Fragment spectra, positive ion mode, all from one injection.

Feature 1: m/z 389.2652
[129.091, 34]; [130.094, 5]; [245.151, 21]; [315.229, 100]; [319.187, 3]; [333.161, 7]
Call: Formula candidates: C19H37N2O6+, score 0.09; C22H38NaO4+, score 0.08. tR 18.1 min.

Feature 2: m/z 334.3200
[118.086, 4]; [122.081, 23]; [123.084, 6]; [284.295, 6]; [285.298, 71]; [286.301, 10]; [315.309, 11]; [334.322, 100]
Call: Low-mass fragments fit 122.081 C4H12NO3+, 118.086 C5H12NO2+. tR 17.3 min.

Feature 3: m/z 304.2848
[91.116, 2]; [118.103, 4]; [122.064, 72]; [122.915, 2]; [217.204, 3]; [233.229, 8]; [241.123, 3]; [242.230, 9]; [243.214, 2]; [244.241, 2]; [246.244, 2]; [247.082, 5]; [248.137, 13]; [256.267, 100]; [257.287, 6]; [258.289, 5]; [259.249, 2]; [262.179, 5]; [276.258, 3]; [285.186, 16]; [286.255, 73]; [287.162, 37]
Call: Composition C17H38NO3+; not identified further. A better scan would help confirm this. Some main peaks are unassigned, so the spectrum may be mixed. tR 17.0 min.

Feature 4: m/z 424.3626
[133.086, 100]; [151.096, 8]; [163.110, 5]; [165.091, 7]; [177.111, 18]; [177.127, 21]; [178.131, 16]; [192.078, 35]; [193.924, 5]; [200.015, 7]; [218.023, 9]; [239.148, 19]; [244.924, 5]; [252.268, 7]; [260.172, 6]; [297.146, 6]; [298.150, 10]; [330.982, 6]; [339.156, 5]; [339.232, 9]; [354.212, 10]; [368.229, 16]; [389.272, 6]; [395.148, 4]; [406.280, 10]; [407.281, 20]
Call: [M+NH4]+ of C22H46O6; a weak lead is Laureth-5, CCCCCCCCCCCCOCCOCCOCCOCCOCCO or something close to it. tR 17.8 min.
Structure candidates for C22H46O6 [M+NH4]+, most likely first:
0.59 Laureth-5, CCCCCCCCCCCCOCCOCCOCCOCCOCCO
0.03 CCCCCCCC(C)CCCOCCOCCOCCOCCOCCO
0.38 not listed

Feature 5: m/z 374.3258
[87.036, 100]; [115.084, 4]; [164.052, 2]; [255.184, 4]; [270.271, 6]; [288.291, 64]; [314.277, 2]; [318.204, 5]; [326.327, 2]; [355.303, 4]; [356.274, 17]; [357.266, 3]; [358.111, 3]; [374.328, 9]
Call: Composition C21H44NO4+; not identified further. A better scan would help confirm this. Some main peaks are unassigned, so the spectrum may be mixed. tR 17.7 min.

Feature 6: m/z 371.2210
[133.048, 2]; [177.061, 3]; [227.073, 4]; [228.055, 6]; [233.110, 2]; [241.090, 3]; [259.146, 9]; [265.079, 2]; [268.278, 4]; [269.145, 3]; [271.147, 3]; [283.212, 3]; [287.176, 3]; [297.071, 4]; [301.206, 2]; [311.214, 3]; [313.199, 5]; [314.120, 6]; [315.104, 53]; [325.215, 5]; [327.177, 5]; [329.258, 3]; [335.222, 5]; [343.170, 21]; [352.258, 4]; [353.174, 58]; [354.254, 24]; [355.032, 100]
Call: Tentative composition C23H31O4+. A better scan would help confirm this. Some main peaks are unassigned, so the spectrum may be mixed. tR 17.7 min.

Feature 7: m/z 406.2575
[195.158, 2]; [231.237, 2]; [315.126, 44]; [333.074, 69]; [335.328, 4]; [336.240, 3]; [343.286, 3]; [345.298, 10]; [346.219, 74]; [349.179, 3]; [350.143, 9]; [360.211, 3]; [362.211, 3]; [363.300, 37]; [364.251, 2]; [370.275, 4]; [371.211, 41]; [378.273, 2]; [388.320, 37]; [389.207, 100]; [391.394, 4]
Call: Tentative composition C23H36NO5+. A better scan would help confirm this. Some main peaks are unassigned, so the spectrum may be mixed. tR 17.5 min.

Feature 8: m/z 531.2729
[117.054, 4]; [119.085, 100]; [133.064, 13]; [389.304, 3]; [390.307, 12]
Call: Low-mass fragments fit 119.085 C9H11+. Formula candidates: C24H44NaO11+, score 0.16. tR 18.2 min.

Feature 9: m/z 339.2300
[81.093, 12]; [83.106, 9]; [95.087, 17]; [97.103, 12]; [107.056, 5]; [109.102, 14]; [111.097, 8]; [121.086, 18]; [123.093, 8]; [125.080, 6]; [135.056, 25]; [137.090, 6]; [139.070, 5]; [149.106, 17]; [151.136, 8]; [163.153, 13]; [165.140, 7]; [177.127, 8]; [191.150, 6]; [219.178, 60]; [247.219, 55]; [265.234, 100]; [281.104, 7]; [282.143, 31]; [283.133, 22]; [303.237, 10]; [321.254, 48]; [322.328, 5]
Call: Composition C23H31O2+; not identified further. A better scan would help confirm this. Some main peaks are unassigned, so the spectrum may be mixed. tR 18.2 min.

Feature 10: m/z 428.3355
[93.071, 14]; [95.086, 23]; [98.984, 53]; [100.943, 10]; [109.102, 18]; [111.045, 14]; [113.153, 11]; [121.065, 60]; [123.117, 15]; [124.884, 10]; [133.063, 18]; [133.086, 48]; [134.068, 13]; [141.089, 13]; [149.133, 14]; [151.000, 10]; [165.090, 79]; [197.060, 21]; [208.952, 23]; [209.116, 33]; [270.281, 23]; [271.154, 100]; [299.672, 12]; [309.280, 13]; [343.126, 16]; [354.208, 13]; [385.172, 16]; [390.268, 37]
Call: Peaks explained: 271.154 C14H23O5+, 165.090 C10H13O2+, 121.065 C8H9O+. Likely formula C24H42O5 ([M+NH4]+, ion C24H46NO5+). tR 17.5 min.

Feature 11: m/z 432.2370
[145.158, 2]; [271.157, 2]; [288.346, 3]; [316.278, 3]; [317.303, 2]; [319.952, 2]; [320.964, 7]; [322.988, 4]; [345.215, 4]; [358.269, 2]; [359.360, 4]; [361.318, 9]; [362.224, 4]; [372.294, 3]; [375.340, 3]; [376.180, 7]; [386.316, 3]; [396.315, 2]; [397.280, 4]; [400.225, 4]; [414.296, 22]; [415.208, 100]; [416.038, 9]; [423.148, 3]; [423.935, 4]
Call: No confident match or formula. tR 17.9 min.

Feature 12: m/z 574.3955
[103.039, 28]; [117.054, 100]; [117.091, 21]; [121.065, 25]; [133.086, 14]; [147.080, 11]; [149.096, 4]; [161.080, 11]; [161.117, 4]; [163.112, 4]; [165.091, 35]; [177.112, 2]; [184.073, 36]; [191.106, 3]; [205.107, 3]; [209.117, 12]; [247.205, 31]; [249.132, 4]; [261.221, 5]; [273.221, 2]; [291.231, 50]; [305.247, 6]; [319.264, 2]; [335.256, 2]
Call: Low-mass fragments fit 117.054 C5H9O3+, 103.039 C4H7O3+. tR 17.6 min.

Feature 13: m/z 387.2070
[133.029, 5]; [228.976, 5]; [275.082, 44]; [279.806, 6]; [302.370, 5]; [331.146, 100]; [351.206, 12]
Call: Precursor loses C4H8 to 331.146. Fragments: 331.146 C20H24ClO2+, 275.082 C16H16ClO2+. Likely formula C24H31ClO2 ([M+H]+, ion C24H32ClO2+). tR 17.1 min.
Structure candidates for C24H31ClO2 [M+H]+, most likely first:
0.45 CC(C)(C)C1=CC(=C2C=C(C(C)(C)C)C(=O)C(C(C)(C)C)=C2)C=C(Cl)C1=O
0.55 not listed

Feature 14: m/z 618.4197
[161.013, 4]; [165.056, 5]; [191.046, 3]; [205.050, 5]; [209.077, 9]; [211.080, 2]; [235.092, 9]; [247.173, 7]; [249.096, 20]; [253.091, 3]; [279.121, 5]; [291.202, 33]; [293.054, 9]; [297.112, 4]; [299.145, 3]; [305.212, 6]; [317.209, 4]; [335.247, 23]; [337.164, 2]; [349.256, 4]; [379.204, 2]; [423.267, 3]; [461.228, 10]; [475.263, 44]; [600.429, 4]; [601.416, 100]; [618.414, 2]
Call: Tentative composition C32H60NO10+. A better scan would help confirm this. tR 17.3 min.

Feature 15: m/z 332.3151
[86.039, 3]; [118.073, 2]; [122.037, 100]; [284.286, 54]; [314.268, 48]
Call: Composition C19H42NO3+; not identified further. A better scan would help confirm this. tR 17.2 min.

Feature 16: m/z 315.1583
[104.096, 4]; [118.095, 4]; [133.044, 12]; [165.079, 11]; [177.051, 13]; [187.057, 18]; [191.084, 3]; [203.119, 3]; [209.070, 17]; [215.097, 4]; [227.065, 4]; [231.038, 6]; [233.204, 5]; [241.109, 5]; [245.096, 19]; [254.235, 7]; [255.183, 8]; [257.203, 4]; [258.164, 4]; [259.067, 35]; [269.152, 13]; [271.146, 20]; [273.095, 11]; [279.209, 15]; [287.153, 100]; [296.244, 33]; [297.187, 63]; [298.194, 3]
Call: Precursor loses CH2O2 to 269.152. Tentative composition C19H23O4+. A better scan would help confirm this. Some main peaks are unassigned, so the spectrum may be mixed. tR 17.5 min.

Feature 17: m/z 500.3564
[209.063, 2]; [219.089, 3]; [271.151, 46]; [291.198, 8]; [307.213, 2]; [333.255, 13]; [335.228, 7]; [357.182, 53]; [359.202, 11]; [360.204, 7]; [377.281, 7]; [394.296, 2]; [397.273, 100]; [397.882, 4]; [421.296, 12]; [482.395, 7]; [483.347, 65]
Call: Assigned ions: 421.296 C25H41O5+, 397.273 C26H37O3+. Tentative composition C27H50NO7+. tR 17.1 min.

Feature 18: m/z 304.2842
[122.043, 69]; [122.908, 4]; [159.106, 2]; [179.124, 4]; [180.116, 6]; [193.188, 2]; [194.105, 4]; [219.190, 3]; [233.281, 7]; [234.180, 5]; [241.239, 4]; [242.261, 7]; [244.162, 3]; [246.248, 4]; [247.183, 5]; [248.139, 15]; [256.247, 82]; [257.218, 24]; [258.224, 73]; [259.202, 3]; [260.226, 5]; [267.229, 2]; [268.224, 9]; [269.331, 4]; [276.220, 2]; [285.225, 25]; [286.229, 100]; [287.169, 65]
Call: Tentative composition C17H38NO3+. A better scan would help confirm this. Some main peaks are unassigned, so the spectrum may be mixed. tR 18.1 min.

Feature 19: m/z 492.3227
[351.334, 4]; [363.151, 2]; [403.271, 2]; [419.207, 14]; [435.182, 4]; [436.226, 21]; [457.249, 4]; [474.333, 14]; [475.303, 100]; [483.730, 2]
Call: Tentative composition C28H47NO4P+. A better scan would help confirm this. tR 17.7 min.

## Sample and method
Organism: Homo sapiens
MS platform: LTQ Orbitrap Velos
Study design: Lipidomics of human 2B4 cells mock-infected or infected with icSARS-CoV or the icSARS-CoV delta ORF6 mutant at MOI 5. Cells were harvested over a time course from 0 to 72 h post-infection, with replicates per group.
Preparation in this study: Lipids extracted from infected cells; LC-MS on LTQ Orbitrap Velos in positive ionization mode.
Material: cells
Treatment: icSARS-CoV infection
Strain: 2B4
Method: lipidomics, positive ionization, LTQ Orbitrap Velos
Time: 12 h post-infection
Dose: MOI 5
Study: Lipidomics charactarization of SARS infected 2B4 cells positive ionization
Keywords: proteomics
Repository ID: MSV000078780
